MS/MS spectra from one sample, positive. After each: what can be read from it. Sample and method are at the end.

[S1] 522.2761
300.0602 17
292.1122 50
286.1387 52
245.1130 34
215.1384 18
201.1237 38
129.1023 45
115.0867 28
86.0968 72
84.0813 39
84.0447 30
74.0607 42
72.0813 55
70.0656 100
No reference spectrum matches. No formula scored well. Small ions: 129.1023 C6H13N2O+, 115.0867 C5H11N2O+, 86.0968 C5H12N+, 84.0813 C5H10N+, 84.0447 C4H6NO+, 74.0607 C3H8NO+, 72.0813 C4H10N+, 70.0656 C4H8N+. RT 7.8 min.

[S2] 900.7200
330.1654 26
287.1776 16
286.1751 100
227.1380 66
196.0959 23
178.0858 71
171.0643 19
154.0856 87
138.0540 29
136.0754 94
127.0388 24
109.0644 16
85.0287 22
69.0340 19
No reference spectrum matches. No formula scored well. Small ions: 127.0388 C6H7O3+, 85.0287 C4H5O2+, 69.0340 C4H5O+. RT 7.7 min.

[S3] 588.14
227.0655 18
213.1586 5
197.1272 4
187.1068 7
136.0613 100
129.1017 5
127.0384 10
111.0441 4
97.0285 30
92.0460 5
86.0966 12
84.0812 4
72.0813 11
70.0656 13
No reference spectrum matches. No formula scored well. Small ions: 97.0285 C5H5O2+, 86.0966 C5H12N+, 72.0813 C4H10N+, 70.0656 C4H8N+. RT 8.0 min.

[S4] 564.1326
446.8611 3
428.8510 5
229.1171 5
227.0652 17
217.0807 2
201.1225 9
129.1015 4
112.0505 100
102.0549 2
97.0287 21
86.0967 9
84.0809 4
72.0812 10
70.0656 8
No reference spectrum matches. No formula scored well. Small ions: 112.0505 C4H6N3O+, 97.0287 C5H5O2+, 86.0967 C5H12N+, 72.0812 C4H10N+, 70.0656 C4H8N+. RT 7.9 min.

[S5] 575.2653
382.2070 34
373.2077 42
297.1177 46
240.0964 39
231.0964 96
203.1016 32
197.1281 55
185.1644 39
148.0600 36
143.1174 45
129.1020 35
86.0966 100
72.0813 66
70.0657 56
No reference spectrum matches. No formula scored well. Small ions: 129.1020 C6H13N2O+, 86.0966 C5H12N+, 72.0813 C4H10N+, 70.0657 C4H8N+. RT 8.0 min.

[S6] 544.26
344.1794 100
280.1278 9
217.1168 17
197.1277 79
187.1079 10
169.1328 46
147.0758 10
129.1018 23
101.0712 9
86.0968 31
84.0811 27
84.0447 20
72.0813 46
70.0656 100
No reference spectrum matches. No formula scored well. Small ions: 147.0758 C5H11N2O3+, 101.0712 C4H9N2O+, 86.0968 C5H12N+, 84.0811 C5H10N+, 84.0447 C4H6NO+, 72.0813 C4H10N+, 70.0656 C4H8N+. RT 7.8 min.

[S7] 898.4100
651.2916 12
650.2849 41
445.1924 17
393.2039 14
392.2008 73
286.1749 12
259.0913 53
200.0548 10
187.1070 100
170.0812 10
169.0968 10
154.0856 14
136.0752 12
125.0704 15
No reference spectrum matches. No formula scored well. Small ions: 170.0812 C8H12NO3+. RT 7.8 min.

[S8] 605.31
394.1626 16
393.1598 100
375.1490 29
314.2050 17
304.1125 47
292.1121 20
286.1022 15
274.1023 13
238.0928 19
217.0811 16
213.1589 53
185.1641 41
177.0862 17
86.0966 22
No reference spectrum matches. No formula scored well. Small ions: 86.0966 C5H12N+. RT 7.9 min.

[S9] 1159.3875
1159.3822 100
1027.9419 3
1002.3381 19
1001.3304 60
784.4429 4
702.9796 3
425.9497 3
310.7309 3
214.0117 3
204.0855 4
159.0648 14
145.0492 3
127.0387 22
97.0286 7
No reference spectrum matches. No formula scored well. Small ions: 127.0387 C6H7O3+, 97.0286 C5H5O2+. RT 7.8 min.

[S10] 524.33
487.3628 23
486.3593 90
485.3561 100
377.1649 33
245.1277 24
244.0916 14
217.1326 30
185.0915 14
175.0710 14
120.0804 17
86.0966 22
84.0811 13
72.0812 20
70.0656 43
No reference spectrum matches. No formula scored well. Small ions: 120.0804 C8H10N+, 86.0966 C5H12N+, 84.0811 C5H10N+, 72.0812 C4H10N+, 70.0656 C4H8N+. RT 8.1 min.

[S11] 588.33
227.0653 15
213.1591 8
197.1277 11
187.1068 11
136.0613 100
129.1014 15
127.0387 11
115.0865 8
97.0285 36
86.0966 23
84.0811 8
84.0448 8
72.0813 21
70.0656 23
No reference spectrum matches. No formula scored well. Small ions: 127.0387 C6H7O3+, 115.0865 C5H11N2O+, 97.0285 C5H5O2+, 86.0966 C5H12N+, 84.0811 C5H10N+, 84.0448 C4H6NO+, 72.0813 C4H10N+, 70.0656 C4H8N+. RT 8.0 min.

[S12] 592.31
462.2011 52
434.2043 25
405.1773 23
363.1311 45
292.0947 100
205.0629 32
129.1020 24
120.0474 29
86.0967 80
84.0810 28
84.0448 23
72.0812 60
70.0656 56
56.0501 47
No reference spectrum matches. No formula scored well. Small ions: 129.1020 C6H13N2O+, 86.0967 C5H12N+, 84.0810 C5H10N+, 84.0448 C4H6NO+, 72.0812 C4H10N+, 70.0656 C4H8N+, 56.0501 C3H6N+. RT 8.2 min.

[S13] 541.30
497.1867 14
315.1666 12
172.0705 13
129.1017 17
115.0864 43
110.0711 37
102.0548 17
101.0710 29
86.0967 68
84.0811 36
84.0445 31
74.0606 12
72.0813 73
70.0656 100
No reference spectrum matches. No formula scored well. Small ions: 115.0864 C5H11N2O+, 110.0711 C5H8N3+, 102.0548 C4H8NO2+, 101.0710 C4H9N2O+, 86.0967 C5H12N+, 84.0811 C5H10N+, 84.0445 C4H6NO+, 74.0606 C3H8NO+, 72.0813 C4H10N+, 70.0656 C4H8N+. RT 7.9 min.

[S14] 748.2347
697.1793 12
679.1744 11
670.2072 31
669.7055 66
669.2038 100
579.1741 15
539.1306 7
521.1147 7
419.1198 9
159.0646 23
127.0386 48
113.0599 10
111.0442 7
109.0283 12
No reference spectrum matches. No formula scored well. Small ions: 113.0599 C6H9O2+, 111.0442 C6H7O2+, 109.0283 C6H5O2+. RT 7.9 min.

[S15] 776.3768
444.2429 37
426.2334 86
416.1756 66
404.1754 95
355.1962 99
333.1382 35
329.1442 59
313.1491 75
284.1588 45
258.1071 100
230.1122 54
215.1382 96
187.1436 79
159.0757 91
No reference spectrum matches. No formula scored well. Small ions: 159.0757 C6H11N2O3+. RT 8.0 min.

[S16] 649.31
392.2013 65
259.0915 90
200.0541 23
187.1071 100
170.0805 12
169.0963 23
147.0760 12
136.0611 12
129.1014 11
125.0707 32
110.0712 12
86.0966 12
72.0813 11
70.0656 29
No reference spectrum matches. No formula scored well. Small ions: 147.0760 C5H11N2O3+, 125.0707 C6H9N2O+, 110.0712 C5H8N3+, 86.0966 C5H12N+, 72.0813 C4H10N+, 70.0656 C4H8N+. RT 7.9 min.

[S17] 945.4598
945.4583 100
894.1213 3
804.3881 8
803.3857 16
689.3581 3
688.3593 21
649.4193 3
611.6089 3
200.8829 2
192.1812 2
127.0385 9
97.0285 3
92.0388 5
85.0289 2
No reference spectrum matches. No formula scored well. Small ions: 97.0285 C5H5O2+, 85.0289 C4H5O2+. RT 8.0 min.

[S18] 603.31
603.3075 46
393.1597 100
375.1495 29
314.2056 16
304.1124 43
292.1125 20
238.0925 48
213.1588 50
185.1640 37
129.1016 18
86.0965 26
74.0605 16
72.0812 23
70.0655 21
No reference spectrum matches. No formula scored well. Small ions: 86.0965 C5H12N+, 74.0605 C3H8NO+, 72.0812 C4H10N+, 70.0655 C4H8N+. RT 7.9 min.

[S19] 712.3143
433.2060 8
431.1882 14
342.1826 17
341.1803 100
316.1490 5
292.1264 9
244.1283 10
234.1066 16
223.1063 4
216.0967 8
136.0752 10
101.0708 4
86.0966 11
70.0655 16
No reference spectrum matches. No formula scored well. Small ions: 86.0966 C5H12N+, 70.0655 C4H8N+. RT 8.0 min.

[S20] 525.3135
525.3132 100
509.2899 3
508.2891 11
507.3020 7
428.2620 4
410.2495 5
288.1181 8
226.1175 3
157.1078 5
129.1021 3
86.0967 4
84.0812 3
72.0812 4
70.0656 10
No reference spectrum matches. No formula scored well. Small ions: 157.1078 C6H13N4O+, 129.1021 C6H13N2O+, 86.0967 C5H12N+, 84.0812 C5H10N+, 72.0812 C4H10N+, 70.0656 C4H8N+. RT 7.9 min.

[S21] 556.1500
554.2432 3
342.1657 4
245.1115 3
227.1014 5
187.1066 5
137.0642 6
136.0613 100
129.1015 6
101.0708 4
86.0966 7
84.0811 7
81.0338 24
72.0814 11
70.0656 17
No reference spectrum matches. No formula scored well. Small ions: 86.0966 C5H12N+, 84.0811 C5H10N+, 81.0338 C5H5O+, 72.0814 C4H10N+, 70.0656 C4H8N+. RT 7.9 min.

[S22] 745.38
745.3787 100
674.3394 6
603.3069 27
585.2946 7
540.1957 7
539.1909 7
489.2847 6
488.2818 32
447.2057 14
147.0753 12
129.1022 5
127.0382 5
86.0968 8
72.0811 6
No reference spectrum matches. No formula scored well. Small ions: 129.1022 C6H13N2O+, 86.0968 C5H12N+, 72.0811 C4H10N+. RT 8.0 min.

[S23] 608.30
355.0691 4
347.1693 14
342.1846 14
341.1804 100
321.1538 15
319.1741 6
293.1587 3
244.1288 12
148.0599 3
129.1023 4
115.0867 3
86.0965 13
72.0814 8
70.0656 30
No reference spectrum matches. No formula scored well. Small ions: 86.0965 C5H12N+, 72.0814 C4H10N+, 70.0656 C4H8N+. RT 8.0 min.

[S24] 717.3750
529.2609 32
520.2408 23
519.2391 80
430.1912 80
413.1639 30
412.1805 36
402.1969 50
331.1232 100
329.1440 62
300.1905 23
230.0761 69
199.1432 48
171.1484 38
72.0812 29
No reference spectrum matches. No formula scored well. Small ions: 72.0812 C4H10N+. RT 8.2 min.

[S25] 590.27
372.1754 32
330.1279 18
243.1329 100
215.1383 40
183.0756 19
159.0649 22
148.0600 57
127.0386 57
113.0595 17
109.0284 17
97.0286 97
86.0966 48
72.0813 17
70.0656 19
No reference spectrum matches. No formula scored well. Small ions: 113.0595 C6H9O2+, 109.0284 C6H5O2+, 97.0286 C5H5O2+, 86.0966 C5H12N+, 72.0813 C4H10N+, 70.0656 C4H8N+. RT 7.8 min.

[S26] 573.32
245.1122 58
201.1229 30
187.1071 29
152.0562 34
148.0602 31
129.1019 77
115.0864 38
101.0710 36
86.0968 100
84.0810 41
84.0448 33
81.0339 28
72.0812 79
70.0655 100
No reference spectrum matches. No formula scored well. Small ions: 115.0864 C5H11N2O+, 101.0710 C4H9N2O+, 86.0968 C5H12N+, 84.0810 C5H10N+, 84.0448 C4H6NO+, 81.0339 C5H5O+, 72.0812 C4H10N+, 70.0655 C4H8N+. RT 8.0 min.

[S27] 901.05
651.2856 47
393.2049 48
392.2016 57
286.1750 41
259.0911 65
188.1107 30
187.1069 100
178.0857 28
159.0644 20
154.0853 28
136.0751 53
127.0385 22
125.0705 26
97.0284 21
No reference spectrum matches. No formula scored well. Small ions: 97.0284 C5H5O2+. RT 7.8 min.

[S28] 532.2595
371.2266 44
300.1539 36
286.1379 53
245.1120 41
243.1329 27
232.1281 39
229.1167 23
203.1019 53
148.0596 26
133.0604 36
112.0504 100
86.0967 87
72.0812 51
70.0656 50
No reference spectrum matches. No formula scored well. Small ions: 112.0504 C4H6N3O+, 86.0967 C5H12N+, 72.0812 C4H10N+, 70.0656 C4H8N+. RT 7.9 min.

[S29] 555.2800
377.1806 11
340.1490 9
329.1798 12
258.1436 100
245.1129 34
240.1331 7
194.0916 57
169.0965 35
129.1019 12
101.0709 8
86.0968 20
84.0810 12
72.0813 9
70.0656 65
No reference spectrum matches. No formula scored well. Small ions: 101.0709 C4H9N2O+, 86.0968 C5H12N+, 84.0810 C5H10N+, 72.0813 C4H10N+, 70.0656 C4H8N+. RT 7.7 min.

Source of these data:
Source: Nostoc punctiforme
Instrument: Q Exactive
Preparation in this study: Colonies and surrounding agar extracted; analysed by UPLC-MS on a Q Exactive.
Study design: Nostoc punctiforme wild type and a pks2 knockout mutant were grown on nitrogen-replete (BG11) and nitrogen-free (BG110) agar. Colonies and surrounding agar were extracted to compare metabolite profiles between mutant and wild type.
Genotype: pks2 knockout
Strain: ATCC 29133 (PCC 73102)
Extract: agar surrounding colonies
Data set: Nostoc punctiforme ATCC 29133
Repository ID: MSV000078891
